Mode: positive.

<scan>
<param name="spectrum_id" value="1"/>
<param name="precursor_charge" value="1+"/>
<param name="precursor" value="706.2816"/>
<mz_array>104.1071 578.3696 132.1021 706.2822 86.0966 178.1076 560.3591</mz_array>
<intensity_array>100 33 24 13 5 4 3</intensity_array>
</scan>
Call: Low-mass fragments fit 132.1021 C6H14NO2+, 104.1071 C5H14NO+. No confident formula. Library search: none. Retention 583 s.

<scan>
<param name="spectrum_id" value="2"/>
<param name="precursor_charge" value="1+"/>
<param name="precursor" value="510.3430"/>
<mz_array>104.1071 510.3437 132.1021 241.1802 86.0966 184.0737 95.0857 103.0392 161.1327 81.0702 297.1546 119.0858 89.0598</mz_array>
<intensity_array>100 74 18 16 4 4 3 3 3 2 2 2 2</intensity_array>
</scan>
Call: Likely LDGCC 18:4, CCC=CCC=CCC=CCC=CCCCCC(=O)OCC(O)COC(OCC[N+](C)(C)C)C(=O)[O-] or a close isomer (C28H47NO7, [M+H]+). (p = 0.73). Retention 588 s.
Assigned peaks: 86.0966 C5H12N+ | 104.1071 C5H14NO+ | 132.1021 C6H14NO2+ | 241.1802 C14H25O3+ | 510.3437 C28H48NO7+ (precursor)

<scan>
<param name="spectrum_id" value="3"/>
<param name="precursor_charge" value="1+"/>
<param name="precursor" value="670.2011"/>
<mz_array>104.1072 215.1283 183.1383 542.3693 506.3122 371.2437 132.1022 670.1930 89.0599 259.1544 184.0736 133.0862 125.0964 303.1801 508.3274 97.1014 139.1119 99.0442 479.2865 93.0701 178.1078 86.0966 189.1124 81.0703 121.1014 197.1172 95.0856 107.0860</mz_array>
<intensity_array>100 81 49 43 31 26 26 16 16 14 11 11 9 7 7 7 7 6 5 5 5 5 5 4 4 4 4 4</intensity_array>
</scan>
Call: Low-mass fragments fit 139.1119 C9H15O+, 132.1022 C6H14NO2+, 125.0964 C8H13O+, 104.1072 C5H14NO+, 99.0442 C5H7O2+, 97.1014 C7H13+, 93.0701 C7H9+, 89.0599 C4H9O2+. Candidate ion formulas, none certain: C26H40NO17S+ 0.20. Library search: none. Retention 590 s.

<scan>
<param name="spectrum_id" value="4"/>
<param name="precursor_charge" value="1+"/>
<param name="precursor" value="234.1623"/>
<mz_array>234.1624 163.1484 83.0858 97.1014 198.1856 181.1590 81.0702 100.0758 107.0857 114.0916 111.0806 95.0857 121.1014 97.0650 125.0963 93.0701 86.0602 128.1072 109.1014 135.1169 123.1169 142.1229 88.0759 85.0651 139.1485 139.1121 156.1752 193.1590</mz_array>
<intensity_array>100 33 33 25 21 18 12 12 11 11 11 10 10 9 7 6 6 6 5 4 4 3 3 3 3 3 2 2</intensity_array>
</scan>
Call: Tentative composition C12H25ClNO+. (p = 0.79). Retention 590 s.
Assigned peaks: 81.0702 C6H9+ | 83.0858 C6H11+ | 85.0651 C5H9O+ | 86.0602 C4H8NO+ | 88.0759 C4H10NO+ | 93.0701 C7H9+ | 95.0857 C7H11+ | 97.0650 C6H9O+ | 97.1014 C7H13+ | 100.0758 C5H10NO+ | 107.0857 C8H11+ | 109.1014 C8H13+ | 111.0806 C7H11O+ | 114.0916 C6H12NO+ | 121.1014 C9H13+ | 123.1169 C9H15+ | 125.0963 C8H13O+ | 128.1072 C7H14NO+ | 139.1485 C10H19+ loss of C2H6ClNO | 142.1229 C8H16NO+ loss of C4H9Cl | 156.1752 C10H22N+ loss of C2H3ClO | 198.1856 C12H24NO+ loss of HCl | 234.1624 C12H25ClNO+ (precursor)

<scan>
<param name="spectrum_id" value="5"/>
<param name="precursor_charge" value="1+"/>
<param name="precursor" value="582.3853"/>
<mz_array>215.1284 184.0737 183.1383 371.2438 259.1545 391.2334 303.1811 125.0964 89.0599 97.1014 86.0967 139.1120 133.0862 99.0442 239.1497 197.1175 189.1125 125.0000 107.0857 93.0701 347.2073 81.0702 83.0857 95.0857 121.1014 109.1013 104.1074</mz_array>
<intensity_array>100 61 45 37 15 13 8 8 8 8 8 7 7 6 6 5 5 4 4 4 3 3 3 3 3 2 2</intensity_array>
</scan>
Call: Low-mass fragments fit 139.1120 C9H15O+, 125.0964 C8H13O+, 99.0442 C5H7O2+, 97.1014 C7H13+, 89.0599 C4H9O2+, 86.0967 C5H12N+. No confident formula. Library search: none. Retention 592 s.

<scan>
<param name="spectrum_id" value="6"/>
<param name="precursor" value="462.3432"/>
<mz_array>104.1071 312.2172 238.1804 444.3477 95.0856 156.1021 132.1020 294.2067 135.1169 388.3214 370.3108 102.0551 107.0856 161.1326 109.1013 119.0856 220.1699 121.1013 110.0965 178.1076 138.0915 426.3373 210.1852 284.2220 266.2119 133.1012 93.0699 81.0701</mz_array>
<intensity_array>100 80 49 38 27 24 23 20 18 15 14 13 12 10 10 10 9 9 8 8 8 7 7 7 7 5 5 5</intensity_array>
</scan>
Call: Tentatively LDGCC 14:0, CCCCCCCCCCCCCC(=O)OCC(O)COC(OCC[N+](C)(C)C)C(=O)[O-] or a related isomer (C24H47NO7, [M+H]+). This scan alone may not settle the call. (p = 0.61). Retention 594 s.
Candidates for C24H47NO7 [M+H]+, with the chance of each: LDGCC 14:0, CCCCCCCCCCCCCC(=O)OCC(O)COC(OCC[N+](C)(C)C)C(=O)[O-] 0.32 | something else 0.68
Assigned peaks: 81.0701 C6H9+ | 93.0699 C7H9+ | 95.0856 C7H11+ | 102.0551 C4H8NO2+ | 104.1071 C5H14NO+ | 107.0856 C8H11+ | 109.1013 C8H13+ | 110.0965 C7H12N+ | 119.0856 C9H11+ | 121.1013 C9H13+ | 132.1020 C6H14NO2+ | 135.1169 C10H15+ | 138.0915 C8H12NO+ | 156.1021 C8H14NO2+ | 161.1326 C12H17+ | 178.1076 C7H16NO4+ | 210.1852 C13H24NO+ | 220.1699 C14H22NO+ | 238.1804 C14H24NO2+ | 284.2220 C16H30NO3+

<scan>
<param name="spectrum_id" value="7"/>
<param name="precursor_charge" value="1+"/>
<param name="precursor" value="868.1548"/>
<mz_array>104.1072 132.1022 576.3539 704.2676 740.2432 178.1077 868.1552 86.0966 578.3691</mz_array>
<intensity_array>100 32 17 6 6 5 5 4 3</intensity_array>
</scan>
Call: Low-mass fragments fit 132.1022 C6H14NO2+, 104.1072 C5H14NO+. No confident formula. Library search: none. Retention 594 s.

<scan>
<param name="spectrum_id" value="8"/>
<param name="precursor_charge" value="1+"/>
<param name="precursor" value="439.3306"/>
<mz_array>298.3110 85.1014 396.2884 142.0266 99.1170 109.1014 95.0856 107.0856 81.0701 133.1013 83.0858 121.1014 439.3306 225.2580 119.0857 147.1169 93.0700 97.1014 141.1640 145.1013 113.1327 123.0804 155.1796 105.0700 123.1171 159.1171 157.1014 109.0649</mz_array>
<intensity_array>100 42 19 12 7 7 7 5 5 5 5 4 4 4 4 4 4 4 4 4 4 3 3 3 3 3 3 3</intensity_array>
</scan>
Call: Neutral losses: C2H8NO4P to 298.3110. Low-mass fragments fit 109.1014 C8H13+, 107.0856 C8H11+, 99.1170 C7H15+, 95.0856 C7H11+, 85.1014 C6H13+. No confident formula. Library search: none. Retention 594 s.

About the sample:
Source given for the study: environmental samples
Instrument: Q Exactive
Study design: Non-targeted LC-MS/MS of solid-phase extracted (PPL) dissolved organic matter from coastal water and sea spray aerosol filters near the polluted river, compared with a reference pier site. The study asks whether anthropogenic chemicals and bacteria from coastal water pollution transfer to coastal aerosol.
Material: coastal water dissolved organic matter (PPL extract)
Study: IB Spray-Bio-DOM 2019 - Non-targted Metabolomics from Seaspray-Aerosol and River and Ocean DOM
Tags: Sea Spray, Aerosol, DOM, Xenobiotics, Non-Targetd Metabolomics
